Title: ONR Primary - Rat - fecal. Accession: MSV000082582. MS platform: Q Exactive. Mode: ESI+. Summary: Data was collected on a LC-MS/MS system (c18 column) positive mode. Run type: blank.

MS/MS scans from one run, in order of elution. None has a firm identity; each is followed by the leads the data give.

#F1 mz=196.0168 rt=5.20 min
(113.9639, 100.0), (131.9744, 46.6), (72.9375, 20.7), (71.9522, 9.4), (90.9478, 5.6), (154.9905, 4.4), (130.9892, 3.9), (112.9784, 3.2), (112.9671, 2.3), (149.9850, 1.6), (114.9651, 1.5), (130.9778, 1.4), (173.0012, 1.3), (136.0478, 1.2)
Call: Reads as inorganic or metal-containing ion. (p = 0.80)

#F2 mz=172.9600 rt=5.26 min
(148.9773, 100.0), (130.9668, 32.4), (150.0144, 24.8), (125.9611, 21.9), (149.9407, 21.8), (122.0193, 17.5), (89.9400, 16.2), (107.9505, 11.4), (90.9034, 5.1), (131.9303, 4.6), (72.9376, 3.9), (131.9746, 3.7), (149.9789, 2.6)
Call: Reads as inorganic or metal-containing ion. (p = 0.80)

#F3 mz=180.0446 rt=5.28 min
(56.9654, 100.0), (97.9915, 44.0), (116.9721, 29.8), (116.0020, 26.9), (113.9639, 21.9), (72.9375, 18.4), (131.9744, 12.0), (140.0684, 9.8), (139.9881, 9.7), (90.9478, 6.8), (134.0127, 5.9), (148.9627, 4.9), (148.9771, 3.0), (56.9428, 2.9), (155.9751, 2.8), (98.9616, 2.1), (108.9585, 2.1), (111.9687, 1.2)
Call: Likely calcium adduct ion: CaC6H10N3O+. (p = 0.94)

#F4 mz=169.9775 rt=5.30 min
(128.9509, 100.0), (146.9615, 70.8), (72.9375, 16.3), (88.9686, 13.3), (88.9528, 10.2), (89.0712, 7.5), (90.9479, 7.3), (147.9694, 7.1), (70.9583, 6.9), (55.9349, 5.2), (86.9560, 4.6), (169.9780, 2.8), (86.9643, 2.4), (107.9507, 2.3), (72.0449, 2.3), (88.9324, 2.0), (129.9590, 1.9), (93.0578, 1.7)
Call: Reads as inorganic or metal-containing ion. (p = 0.80)

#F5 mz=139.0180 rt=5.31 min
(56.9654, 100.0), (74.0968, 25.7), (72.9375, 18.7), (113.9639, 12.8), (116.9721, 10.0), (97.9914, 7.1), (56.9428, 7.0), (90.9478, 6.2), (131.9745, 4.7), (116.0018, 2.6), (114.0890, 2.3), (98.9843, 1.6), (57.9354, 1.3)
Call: Reads as inorganic or metal-containing ion. (p = 0.80)

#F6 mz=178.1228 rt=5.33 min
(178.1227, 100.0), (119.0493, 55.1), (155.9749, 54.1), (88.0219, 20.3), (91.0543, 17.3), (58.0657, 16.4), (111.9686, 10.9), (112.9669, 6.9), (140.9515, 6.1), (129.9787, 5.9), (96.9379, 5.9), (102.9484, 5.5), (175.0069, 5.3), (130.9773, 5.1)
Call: Composition C11H16NO+; not identified further.

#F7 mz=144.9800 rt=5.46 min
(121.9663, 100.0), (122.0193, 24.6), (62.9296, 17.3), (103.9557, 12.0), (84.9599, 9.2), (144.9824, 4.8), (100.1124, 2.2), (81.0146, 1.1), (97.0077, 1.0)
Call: Reads as inorganic or metal-containing ion. (p = 0.80)

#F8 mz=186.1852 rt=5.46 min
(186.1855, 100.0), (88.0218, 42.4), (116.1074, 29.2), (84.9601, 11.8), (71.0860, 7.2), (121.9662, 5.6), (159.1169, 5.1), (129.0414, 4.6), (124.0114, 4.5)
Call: Composition C11H24NO+; not identified further. A better scan would help confirm this.

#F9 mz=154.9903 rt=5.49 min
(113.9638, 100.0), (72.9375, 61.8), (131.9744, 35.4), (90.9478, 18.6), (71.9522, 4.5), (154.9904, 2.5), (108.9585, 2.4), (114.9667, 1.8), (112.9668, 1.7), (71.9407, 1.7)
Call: Reads as inorganic or metal-containing ion. (p = 0.80)

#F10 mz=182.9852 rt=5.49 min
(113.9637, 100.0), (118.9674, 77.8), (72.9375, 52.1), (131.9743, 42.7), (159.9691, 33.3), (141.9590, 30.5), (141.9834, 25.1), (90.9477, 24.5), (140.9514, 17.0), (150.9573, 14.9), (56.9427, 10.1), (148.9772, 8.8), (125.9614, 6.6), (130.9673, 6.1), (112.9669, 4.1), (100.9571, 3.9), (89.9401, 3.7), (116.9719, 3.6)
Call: Reads as inorganic or metal-containing ion. (p = 0.80)

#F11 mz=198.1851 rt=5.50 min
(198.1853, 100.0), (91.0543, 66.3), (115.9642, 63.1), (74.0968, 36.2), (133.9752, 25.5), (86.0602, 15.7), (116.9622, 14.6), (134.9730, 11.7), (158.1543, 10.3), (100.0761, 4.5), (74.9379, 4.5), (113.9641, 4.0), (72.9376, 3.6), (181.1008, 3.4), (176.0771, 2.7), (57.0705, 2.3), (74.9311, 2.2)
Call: Best ion formula, uncertain: C12H24NO+. (p = 0.90).
Peak assignments: 74.0968 C4H12N+ | 86.0602 C4H8NO+ | 91.0543 C7H7+ | 100.0761 C5H10NO+ loss of C7H14 | 158.1543 C9H20NO+ loss of C3H4 | 198.1853 C12H24NO+ (precursor)

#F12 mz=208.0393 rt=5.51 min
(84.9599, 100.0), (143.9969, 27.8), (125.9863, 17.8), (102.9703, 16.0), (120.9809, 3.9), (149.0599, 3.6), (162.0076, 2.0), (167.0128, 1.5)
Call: Likely calcium adduct ion: CaC7H10N3O2+. (p = 0.80)

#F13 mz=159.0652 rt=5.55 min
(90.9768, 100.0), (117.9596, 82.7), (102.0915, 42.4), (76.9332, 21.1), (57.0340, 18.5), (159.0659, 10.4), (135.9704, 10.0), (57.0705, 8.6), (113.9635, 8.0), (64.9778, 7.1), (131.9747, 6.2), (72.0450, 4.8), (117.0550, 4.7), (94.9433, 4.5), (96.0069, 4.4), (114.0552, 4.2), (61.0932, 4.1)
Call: Best ion formula, uncertain: C7H11O4+. Much of the strong signal is not assigned to this ion.

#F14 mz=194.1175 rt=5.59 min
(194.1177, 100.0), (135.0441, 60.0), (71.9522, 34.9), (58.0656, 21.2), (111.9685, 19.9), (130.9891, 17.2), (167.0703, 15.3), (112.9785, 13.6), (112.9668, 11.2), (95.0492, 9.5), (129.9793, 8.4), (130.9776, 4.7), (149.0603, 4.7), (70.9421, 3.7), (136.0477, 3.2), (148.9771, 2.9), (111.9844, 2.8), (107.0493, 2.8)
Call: Ion C11H16NO2+, likely [M]+ of C11H16NO2; structure open.

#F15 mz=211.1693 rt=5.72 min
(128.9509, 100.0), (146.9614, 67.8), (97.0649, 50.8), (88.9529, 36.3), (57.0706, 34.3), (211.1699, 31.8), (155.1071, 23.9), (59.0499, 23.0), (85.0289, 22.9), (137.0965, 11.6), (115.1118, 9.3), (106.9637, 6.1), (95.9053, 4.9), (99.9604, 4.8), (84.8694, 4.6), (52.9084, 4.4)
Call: Ion C13H23O2+, likely [M+H]+ of C13H22O2; structure open. Much of the strong signal is not assigned to this ion.

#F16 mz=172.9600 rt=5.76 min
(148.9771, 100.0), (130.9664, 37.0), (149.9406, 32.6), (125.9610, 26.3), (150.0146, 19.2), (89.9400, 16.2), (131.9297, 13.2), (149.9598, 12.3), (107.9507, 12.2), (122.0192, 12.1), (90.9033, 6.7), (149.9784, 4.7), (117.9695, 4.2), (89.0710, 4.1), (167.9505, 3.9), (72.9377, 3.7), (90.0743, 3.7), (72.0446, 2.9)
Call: Reads as inorganic or metal-containing ion. (p = 0.80)

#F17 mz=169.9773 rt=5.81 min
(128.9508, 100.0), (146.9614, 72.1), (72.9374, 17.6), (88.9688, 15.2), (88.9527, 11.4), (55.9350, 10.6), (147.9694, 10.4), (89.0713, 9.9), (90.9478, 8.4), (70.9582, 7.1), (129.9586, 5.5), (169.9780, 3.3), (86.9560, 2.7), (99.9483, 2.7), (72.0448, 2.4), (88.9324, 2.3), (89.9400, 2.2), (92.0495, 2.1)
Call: Reads as inorganic or metal-containing ion. (p = 0.80)

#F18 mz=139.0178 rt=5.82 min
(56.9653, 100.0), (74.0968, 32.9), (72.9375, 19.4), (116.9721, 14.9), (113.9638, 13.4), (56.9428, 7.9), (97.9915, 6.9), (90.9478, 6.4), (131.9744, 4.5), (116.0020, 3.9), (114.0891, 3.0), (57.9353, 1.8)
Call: Reads as inorganic or metal-containing ion. (p = 0.80)

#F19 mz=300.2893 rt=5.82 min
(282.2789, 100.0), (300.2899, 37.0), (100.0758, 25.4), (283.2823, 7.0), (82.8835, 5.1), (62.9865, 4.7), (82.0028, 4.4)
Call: Tentatively the lipid SPB 18:1;O2 (C18H37NO2, [M+H]+). (p = 0.53).
Peak assignments: 100.0758 C5H10NO+ | 282.2789 C18H36NO+ loss of H2O | 300.2899 C18H38NO2+ (precursor)

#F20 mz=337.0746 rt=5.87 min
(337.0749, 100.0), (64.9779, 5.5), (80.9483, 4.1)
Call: Reads as siloxane background ion. A better scan would help confirm this. (p = 0.93)

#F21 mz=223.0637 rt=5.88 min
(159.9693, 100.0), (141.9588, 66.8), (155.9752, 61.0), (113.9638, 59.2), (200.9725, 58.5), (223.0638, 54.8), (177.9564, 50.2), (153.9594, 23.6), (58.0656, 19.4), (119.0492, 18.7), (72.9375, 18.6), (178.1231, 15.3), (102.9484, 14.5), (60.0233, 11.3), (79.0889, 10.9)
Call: Reads as inorganic or metal-containing ion. (p = 0.80)

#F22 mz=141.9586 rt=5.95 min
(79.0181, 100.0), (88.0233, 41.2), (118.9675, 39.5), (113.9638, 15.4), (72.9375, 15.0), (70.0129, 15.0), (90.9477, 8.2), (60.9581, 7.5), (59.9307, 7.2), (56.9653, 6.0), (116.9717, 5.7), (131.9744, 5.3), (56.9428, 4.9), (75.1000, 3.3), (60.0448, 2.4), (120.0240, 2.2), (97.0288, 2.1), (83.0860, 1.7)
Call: Reads as inorganic or metal-containing ion. (p = 0.80)

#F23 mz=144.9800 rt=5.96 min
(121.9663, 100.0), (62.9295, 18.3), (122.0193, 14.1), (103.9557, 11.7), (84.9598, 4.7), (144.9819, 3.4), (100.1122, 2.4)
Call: Reads as inorganic or metal-containing ion. (p = 0.80)

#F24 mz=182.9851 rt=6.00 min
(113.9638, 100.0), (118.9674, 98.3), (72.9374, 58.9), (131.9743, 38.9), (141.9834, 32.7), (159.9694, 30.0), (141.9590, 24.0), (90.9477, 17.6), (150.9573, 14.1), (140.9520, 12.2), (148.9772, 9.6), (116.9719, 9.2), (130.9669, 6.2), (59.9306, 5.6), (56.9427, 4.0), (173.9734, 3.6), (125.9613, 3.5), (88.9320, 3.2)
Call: Reads as inorganic or metal-containing ion. (p = 0.80)

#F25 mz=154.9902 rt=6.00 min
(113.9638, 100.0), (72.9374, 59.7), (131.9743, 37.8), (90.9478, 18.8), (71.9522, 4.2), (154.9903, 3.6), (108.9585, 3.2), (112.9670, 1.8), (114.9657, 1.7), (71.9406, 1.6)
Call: Reads as inorganic or metal-containing ion. (p = 0.80)
